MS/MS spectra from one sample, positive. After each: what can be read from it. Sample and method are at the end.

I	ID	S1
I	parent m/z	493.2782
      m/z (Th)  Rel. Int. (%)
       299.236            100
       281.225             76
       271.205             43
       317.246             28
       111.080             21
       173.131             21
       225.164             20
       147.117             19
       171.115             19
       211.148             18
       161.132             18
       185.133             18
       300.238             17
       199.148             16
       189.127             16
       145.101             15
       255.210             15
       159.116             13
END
Neutral losses: C6H8O6 to 317.246. Ion formula probably C27H41O8+. Estimated probability 0.73. Eluted at 2.3 min.
Ranked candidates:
CC(=O)C1CCC2C3CC=C4CC(OC5OC(C(=O)O)C(O)C(O)C5O)CCC4(C)C3CCC12C as [M+H]+ (in silico): 0.09
17alpha-hydroxypregnanolone glucuronide, CC(=O)C1(O)CCC2C3CCC4CC(OC5OC(C(=O)O)C(O)C(O)C5O)CCC4(C)C3CCC21C as [M+H-H2O]+: 0.03
none of these: 0.88

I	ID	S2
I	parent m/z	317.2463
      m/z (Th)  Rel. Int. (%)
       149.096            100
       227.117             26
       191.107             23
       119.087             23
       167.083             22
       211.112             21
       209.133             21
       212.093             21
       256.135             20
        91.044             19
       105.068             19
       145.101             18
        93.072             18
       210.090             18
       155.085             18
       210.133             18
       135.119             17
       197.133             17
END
Ion formula probably C21H33O2+. Some main peaks are unassigned, so the spectrum may be mixed. Eluted at 2.3 min.

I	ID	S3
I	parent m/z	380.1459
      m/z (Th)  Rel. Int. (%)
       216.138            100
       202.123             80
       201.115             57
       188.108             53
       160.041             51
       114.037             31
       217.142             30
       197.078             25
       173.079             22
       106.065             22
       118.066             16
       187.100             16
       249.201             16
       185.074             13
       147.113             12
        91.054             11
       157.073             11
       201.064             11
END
By mass alone: 118.066 C8H8N+, 106.065 C7H8N+, 91.054 C7H7+. Eluted at 2.4 min.

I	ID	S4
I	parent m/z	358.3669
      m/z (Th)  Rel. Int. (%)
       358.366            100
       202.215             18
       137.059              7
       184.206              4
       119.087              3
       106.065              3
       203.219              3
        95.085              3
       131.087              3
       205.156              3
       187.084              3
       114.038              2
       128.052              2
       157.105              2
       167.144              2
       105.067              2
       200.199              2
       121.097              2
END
Ion formula probably C22H48NO2+. Eluted at 2.4 min.

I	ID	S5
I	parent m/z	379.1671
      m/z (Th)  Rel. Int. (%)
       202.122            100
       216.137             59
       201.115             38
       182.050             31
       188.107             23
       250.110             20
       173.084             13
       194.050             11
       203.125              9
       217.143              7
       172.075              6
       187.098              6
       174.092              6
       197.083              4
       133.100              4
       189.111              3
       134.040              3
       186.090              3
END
Likely formula C19H26N2O4S ([M+H]+, ion C19H27N2O4S+). This scan alone may not settle the call. Estimated probability 0.71. Eluted at 2.4 min.

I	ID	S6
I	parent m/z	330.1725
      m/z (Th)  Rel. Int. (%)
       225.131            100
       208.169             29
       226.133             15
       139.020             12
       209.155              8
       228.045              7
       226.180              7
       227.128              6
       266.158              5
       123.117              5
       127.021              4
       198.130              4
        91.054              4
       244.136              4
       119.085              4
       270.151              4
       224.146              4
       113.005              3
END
Ion formula probably C16H28NO4S+. This scan alone may not settle the call. Estimated probability 0.75. Eluted at 2.4 min.

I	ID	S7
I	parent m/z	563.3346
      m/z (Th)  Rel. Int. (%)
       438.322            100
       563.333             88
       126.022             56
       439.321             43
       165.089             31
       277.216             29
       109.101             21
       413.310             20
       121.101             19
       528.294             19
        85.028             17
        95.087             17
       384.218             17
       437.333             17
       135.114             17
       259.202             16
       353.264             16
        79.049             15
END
Ion formula probably C27H51N2O8S+. This scan alone may not settle the call. Estimated probability 0.70. Eluted at 2.4 min.
Ranked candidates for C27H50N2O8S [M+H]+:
C[N+](C)(C)CC(CC(=O)[O-])OC(=O)CCCCCCCC=CCCCCCCCC(=O)NCCS(=O)(=O)O (in silico): 0.11
none of these: 0.89

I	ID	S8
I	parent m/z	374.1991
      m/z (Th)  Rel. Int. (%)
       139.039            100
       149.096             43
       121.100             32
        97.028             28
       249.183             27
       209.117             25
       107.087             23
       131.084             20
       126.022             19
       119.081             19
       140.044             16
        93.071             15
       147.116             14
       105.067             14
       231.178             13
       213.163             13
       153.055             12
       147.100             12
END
Ion formula probably C18H32NO5S+. Estimated probability 0.54. Eluted at 2.5 min.

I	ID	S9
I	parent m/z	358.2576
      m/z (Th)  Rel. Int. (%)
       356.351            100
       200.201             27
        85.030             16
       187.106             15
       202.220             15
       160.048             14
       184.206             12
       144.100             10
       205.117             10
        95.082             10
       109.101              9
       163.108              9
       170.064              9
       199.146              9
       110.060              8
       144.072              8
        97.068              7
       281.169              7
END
Ion formula probably C19H36NO5+. The call may need more than this one scan. Some main peaks are unassigned, so the spectrum may be mixed. Eluted at 2.5 min.

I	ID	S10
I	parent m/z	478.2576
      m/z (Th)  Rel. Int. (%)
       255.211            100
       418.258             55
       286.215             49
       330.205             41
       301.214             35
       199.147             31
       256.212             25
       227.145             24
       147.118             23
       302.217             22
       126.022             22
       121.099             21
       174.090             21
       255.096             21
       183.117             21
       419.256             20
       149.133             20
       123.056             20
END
Ion formula probably C26H40NO5S+. This scan alone may not settle the call. Estimated probability 0.83. Eluted at 2.5 min.

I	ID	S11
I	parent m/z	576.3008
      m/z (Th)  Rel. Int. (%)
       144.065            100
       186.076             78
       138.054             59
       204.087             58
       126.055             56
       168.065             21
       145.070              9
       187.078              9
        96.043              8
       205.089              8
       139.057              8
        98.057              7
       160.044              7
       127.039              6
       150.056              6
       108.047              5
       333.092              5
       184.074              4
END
Ion formula probably C27H46NO12+. Estimated probability 0.75. Eluted at 2.5 min.

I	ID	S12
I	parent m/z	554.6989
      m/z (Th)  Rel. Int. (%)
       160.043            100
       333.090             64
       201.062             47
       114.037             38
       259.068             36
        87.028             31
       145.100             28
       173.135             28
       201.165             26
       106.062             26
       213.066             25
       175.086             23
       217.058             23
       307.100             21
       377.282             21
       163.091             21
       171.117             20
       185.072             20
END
By mass alone: 171.117 C13H15+. Eluted at 2.5 min.

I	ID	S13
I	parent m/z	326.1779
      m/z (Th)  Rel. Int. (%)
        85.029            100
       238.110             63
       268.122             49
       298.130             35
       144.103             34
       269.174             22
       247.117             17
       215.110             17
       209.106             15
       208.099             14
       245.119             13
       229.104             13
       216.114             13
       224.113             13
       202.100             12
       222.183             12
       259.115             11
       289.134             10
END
Likely calcium adduct ion: CaC11H32N3O3S+. Estimated probability 0.56. Eluted at 2.6 min.

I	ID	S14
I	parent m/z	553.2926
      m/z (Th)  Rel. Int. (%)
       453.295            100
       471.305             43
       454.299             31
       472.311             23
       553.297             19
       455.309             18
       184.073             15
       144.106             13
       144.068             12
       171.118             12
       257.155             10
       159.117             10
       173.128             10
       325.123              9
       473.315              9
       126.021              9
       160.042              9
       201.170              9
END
By mass alone: 159.117 C12H15+. Eluted at 2.6 min.

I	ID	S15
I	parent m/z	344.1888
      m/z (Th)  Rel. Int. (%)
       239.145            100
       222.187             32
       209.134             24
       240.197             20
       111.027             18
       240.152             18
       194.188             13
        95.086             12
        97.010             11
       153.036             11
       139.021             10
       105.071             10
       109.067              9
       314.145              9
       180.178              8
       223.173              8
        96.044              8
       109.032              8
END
Ion formula probably C17H30NO4S+. This scan alone may not settle the call. Estimated probability 0.69. Eluted at 2.6 min.

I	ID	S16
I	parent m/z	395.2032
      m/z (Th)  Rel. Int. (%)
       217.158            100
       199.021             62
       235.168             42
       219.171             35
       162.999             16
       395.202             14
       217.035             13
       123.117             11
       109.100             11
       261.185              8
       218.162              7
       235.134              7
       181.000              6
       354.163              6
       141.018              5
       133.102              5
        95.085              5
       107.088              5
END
Neutral losses: C6H8O6 to 219.171. Ion formula probably C19H32NaO7+. This scan alone may not settle the call. Estimated probability 0.78. Eluted at 2.6 min.

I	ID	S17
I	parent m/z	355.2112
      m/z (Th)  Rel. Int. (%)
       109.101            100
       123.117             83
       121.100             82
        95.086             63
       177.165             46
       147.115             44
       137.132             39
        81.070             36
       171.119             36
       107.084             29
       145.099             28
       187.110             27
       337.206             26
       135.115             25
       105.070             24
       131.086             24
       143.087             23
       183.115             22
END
Ion formula probably C19H31O6+. Estimated probability 0.52. Eluted at 2.6 min.

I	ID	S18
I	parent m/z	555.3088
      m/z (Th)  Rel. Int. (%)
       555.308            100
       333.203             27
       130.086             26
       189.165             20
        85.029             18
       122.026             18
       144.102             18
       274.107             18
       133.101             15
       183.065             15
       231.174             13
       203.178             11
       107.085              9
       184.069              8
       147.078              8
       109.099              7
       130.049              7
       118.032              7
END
By mass alone: 133.101 C10H13+, 107.085 C8H11+, 85.029 C4H5O2+. Tentative formulas, best first: C28H47N2O7S+ 0.11. Eluted at 2.7 min.

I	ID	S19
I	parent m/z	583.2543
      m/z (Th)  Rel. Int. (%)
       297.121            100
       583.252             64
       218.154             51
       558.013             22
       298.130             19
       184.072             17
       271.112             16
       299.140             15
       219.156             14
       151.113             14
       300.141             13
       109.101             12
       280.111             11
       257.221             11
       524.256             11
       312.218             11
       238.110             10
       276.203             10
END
Ion formula probably C33H35N4O6+. Estimated probability 0.56. Eluted at 2.7 min.

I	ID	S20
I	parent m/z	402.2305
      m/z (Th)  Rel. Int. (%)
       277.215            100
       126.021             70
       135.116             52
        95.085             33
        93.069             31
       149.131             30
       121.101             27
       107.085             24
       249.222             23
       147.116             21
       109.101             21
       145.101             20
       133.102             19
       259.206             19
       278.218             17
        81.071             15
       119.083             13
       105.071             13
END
Tentatively the lipid FA 18:3;O amide of taurine (C20H35NO5S, [M+H]+). Estimated probability 0.60. Eluted at 2.7 min.

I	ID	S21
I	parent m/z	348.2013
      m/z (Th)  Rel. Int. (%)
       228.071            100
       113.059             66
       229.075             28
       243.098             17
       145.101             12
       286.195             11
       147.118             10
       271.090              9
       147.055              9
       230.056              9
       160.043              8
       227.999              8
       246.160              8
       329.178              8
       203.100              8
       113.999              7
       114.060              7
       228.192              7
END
Ion formula probably C16H30NO7+. This scan alone may not settle the call. Some main peaks are unassigned, so the spectrum may be mixed. Eluted at 2.7 min.

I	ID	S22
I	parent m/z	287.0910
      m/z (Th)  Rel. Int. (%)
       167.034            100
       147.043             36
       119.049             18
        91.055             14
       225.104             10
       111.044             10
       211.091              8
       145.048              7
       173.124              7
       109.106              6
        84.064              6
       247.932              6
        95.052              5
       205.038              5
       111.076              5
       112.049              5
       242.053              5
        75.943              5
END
Likely formula C16H14O5 ([M+H]+, ion C16H15O5+). Estimated probability 0.90. Eluted at 2.8 min.
Ranked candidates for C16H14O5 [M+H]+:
Helichrysetin, COc1cc(O)cc(O)c1C(=O)C=Cc1ccc(O)cc1: 0.11
Sakuranetin, COc1cc(O)c2c(c1)OC(c1ccc(O)cc1)CC2=O: 0.08
COc1cc(O)cc2c1C(=O)CC(c1ccc(O)cc1)O2: 0.05
Poriol, Cc1c(O)cc2c(c1O)C(=O)CC(c1ccc(O)cc1)O2: 0.04
none of these: 0.72

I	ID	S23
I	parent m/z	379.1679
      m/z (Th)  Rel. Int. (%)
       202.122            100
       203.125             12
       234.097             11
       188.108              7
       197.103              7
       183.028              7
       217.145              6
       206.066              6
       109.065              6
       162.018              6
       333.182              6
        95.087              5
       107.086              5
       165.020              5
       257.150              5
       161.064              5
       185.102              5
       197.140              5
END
By mass alone: 107.086 C8H11+, 95.087 C7H11+. Eluted at 2.8 min.

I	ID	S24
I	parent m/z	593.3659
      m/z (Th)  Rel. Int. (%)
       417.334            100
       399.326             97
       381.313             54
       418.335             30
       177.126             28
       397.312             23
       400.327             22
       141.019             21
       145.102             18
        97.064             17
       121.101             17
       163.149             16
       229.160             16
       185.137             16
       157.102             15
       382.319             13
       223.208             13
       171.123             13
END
Neutral losses: C6H8O6 to 417.334. Ion formula probably C33H53O9+. Class: Steroids and steroid derivatives. Estimated probability 0.80. Eluted at 2.9 min.

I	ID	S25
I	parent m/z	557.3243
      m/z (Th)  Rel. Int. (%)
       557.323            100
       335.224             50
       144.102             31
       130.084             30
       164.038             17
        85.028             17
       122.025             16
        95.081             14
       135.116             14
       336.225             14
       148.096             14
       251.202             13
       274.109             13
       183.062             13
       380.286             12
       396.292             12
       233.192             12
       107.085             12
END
By mass alone: 148.096 C6H14NO3+, 107.085 C8H11+, 85.028 C4H5O2+. Eluted at 2.9 min.

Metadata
Organism: Mus musculus
Mass spectrometer: impact
Sample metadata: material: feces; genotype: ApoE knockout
Study: ApoE-Knockout Mice Hypoxia Antibiotics
Tags: Fecal, Mouse, Hypoxia
Accession: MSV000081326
